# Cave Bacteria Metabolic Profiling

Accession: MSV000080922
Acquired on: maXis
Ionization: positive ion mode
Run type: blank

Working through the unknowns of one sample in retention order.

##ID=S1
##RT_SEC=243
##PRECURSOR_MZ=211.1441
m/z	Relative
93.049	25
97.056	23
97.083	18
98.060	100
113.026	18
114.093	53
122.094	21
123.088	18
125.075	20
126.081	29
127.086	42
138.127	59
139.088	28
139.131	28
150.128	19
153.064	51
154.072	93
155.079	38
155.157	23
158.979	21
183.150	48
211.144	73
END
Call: [M+H]+ of C11H18N2O2; a weak lead is Cyclo(proline-leucine), CC(C)CC1NC(=O)C2CCCN2C1=O or something close to it. Much of the strong signal is not assigned to this ion.

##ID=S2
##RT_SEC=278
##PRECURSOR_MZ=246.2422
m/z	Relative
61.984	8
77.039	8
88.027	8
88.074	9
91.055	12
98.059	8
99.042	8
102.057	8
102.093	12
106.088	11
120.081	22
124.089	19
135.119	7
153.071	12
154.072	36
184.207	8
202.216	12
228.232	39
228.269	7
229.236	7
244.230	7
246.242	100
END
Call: Best ion formula, uncertain: C14H32NO2+.

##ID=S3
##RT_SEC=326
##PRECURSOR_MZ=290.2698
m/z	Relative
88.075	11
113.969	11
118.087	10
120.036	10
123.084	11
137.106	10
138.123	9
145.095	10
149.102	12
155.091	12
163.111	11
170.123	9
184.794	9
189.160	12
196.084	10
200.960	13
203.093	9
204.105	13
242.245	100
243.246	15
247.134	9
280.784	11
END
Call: Best ion formula, uncertain: C16H36NO3+. A better scan would help confirm this.

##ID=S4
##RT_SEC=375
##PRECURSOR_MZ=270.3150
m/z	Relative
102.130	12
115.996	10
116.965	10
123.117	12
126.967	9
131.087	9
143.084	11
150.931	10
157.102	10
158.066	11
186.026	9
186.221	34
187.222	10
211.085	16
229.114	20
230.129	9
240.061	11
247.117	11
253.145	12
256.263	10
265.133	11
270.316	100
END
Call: Best ion formula, uncertain: C18H40N+.

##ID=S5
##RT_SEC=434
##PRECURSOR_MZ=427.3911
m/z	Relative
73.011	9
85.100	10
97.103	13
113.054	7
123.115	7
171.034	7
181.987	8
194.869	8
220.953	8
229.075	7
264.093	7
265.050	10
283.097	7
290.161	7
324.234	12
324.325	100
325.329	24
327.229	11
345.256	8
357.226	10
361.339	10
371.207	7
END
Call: Best ion formula, uncertain: C25H51N2O3+. Estimated probability 0.57.
Peak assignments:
- 85.100 C6H13+
- 97.103 C7H13+
- 324.325 C21H42NO+ (C4H9NO2 lost)
- 361.339 C20H45N2O3+ (C5H6 lost)
Ranked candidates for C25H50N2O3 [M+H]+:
- carboxymethyl-dimethyl-[3-(octadecanoylamino)propyl]azanium, CCCCCCCCCCCCCCCCCC(=O)NCCC[N+](C)(C)CC(=O)[O-]: 45%
- something else: 55%

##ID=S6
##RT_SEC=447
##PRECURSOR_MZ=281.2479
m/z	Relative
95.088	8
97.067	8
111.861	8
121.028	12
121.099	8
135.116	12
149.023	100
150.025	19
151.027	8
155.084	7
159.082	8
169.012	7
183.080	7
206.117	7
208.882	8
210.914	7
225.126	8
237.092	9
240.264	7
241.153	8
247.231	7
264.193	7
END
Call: Best ion formula, uncertain: C18H33O2+. A better scan would help confirm this. Much of the strong signal is not assigned to this ion.

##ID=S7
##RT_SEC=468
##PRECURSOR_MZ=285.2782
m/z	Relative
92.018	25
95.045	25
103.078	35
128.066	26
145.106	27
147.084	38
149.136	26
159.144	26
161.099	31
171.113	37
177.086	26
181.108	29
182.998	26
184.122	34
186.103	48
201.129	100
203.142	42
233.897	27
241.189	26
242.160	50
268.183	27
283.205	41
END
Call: Best ion formula, uncertain: C18H37O2+. A better scan would help confirm this. Much of the strong signal is not assigned to this ion.

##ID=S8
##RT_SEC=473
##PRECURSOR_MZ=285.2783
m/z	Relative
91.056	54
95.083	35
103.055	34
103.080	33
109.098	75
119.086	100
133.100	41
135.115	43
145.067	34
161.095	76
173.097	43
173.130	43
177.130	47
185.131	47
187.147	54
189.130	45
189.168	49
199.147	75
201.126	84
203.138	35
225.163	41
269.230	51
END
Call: Best ion formula, uncertain: C18H37O2+. A better scan would help confirm this. Much of the strong signal is not assigned to this ion.

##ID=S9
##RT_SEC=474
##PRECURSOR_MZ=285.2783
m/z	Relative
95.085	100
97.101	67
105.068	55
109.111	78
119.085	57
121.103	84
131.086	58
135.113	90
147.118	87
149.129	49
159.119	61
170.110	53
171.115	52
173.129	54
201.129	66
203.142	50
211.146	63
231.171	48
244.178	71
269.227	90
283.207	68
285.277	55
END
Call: Best ion formula, uncertain: C18H37O2+.

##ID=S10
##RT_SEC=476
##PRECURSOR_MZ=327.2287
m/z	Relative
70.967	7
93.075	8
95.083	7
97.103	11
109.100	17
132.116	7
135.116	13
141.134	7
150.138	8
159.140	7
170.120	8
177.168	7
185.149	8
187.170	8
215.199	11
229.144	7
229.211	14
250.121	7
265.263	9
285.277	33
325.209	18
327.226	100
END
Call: The ion is C20H32NaO2+. This ion alone may not settle the call.

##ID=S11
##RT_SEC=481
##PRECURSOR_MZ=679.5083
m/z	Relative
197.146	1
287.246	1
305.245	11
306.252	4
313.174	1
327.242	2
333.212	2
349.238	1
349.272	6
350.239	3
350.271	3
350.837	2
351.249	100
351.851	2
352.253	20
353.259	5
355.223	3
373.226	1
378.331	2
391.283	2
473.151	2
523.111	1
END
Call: Formula candidates: C35H71N2O10+ (score 0.17, explains 85%).

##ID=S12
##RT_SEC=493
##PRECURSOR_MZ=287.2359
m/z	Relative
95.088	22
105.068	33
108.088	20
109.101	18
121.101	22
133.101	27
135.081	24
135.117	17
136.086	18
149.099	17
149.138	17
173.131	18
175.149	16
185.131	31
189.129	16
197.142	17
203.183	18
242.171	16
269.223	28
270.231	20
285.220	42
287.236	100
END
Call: The ion is C20H31O+.

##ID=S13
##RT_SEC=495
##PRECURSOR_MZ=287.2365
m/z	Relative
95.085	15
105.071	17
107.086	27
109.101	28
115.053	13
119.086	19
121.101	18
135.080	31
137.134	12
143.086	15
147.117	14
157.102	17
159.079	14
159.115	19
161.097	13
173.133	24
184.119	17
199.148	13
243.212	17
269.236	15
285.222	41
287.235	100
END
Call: C20H31O+; most likely C20H30O as [M+H]+. No structure assigned. Estimated probability 0.71.
Peak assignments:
- 95.085 C7H11+ (C13H20O lost)
- 105.071 C8H9+ (C12H22O lost)
- 107.086 C8H11+ (C12H20O lost)
- 109.101 C8H13+ (C12H18O lost)
- 115.053 C9H7+ (C11H24O lost)
- 119.086 C9H11+ (C11H20O lost)
- 121.101 C9H13+ (C11H18O lost)
- 135.080 C9H11O+ (C11H20 lost)
- 137.134 C10H17+ (C10H14O lost)
- 143.086 C11H11+ (C9H20O lost)
- 147.117 C11H15+ (C9H16O lost)
- 157.102 C12H13+ (C8H18O lost)
- 159.079 C11H11O+ (C9H20 lost)
- 159.115 C12H15+ (C8H16O lost)
- 161.097 C11H13O+ (C9H18 lost)
- 173.133 C13H17+ (C7H14O lost)
- 199.148 C15H19+ (C5H12O lost)
- 243.212 C18H27+ (C2H4O lost)
- 287.235 C20H31O+ precursor

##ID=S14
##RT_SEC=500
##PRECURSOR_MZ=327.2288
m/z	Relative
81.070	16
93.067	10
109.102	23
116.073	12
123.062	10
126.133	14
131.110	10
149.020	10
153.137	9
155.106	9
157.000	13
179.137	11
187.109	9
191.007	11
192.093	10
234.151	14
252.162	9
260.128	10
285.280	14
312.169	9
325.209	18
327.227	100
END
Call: Best ion formula, uncertain: C17H31N2O4+. This spectrum alone may not be enough to confirm it.

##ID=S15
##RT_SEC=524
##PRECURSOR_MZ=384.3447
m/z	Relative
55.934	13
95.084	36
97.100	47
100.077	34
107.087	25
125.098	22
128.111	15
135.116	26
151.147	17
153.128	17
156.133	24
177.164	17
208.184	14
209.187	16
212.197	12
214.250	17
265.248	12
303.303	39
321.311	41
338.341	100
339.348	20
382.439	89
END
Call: Best ion formula, uncertain: C23H46NO3+. A better scan would help confirm this. Estimated probability 0.89.
Peak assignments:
- 95.084 C7H11+
- 97.100 C7H13+
- 100.077 C5H10NO+
- 107.087 C8H11+
- 125.098 C8H13O+
- 135.116 C10H15+
- 151.147 C11H19+
- 153.128 C10H17O+
- 177.164 C13H21+
- 303.303 C22H39+ (CH7NO3 lost)
- 338.341 C22H44NO+ (CH2O2 lost)

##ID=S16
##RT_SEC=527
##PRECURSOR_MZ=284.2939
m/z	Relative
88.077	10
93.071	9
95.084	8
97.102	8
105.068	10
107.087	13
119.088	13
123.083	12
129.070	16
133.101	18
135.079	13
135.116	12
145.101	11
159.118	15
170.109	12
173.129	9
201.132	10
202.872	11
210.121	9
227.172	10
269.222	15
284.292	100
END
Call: Best ion formula, uncertain: C18H38NO+.

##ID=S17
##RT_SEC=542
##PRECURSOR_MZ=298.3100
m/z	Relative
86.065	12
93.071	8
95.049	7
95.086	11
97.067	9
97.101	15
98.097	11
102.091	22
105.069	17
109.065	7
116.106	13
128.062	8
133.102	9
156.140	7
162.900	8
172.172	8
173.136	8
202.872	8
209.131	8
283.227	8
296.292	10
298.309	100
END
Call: Best ion formula, uncertain: C19H40NO+.

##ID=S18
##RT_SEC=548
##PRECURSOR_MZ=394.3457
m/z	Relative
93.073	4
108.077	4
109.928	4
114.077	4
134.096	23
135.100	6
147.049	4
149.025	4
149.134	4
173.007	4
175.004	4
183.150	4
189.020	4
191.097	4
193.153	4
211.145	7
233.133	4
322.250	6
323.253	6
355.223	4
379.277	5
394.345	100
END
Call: [M+H]+ of C28H43N, probably DODPA, CC(C)(C)CC(C)(C)c1ccc(Nc2ccc(C(C)(C)CC(C)(C)C)cc2)cc1.

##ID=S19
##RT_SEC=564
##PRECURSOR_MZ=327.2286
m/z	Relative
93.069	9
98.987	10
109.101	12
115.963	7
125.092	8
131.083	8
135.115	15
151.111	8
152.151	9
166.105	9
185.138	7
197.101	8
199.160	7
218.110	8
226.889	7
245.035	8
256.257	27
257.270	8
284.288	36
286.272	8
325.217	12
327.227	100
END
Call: Best ion formula, uncertain: C20H32NaO2+. This ion alone may not settle the call.

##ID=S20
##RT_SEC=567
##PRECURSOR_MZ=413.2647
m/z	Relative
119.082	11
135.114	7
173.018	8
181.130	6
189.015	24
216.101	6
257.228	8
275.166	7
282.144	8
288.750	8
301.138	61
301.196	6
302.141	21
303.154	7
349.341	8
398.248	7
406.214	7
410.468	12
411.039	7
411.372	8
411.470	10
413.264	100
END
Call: C24H38NaO4+; most likely C24H38O4 as [M+Na]+. No structure assigned. A better scan would help confirm this. Estimated probability 0.76.
Peak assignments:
- 189.015 C8H6NaO4+
- 257.228 C19H29+ (C5H9NaO4 lost)
- 275.166 C17H23O3+ (C7H15NaO lost)
- 301.138 C16H22NaO4+ (C8H16 lost)
- 303.154 C16H24NaO4+ (C8H14 lost)
- 413.264 C24H38NaO4+ precursor
Ranked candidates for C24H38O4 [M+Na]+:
- Dioctyl Phthalate, CCCCCCCCOC(=O)c1ccccc1C(=O)OCCCCCCCC: 12%
- Diisooctyl phthalate, CC(C)CCCCCOC(=O)c1ccccc1C(=O)OCCCCCC(C)C: 6%
- CCCCCCC(C)OC(=O)c1ccccc1C(=O)OC(C)CCCCCC: 3%
- something else: 79%

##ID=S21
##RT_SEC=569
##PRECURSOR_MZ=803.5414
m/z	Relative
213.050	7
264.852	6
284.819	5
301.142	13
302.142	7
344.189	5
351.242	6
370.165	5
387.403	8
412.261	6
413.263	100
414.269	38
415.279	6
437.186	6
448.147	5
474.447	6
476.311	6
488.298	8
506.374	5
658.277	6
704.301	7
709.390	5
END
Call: Best ion formula, uncertain: C48H76NaO8+. Estimated probability 0.90.
Peak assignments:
- 351.242 C17H35O7+
- 387.403 C28H51+
- 413.263 C24H38NaO4+
- 415.279 C24H40NaO4+

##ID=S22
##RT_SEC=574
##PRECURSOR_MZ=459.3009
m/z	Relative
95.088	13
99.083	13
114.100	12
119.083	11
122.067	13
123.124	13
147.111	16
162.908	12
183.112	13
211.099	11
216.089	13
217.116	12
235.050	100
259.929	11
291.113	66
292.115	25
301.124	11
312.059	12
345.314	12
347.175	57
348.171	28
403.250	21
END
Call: The ion is C28H44O3P+. A better scan would help confirm this.
